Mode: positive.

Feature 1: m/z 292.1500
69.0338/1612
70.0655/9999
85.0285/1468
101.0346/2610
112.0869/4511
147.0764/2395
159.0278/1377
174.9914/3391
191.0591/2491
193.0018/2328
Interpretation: Mass differences fit C6H12O6 to 112.0869. By mass alone: 85.0285 C4H5O2+, 70.0655 C4H8N+. Possible markers: 70.0655 (proline immonium). No formula scored well. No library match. tR 0.4 min.

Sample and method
Species: Homo sapiens
MS platform: Q Exactive
Study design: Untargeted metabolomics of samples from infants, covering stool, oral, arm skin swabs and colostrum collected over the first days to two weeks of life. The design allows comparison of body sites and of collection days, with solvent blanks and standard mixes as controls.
This injection: material: oral cavity swab; method: C18 reverse phase, positive ESI, Q Exactive; extract: ethanol-water (9:1); time: day 2
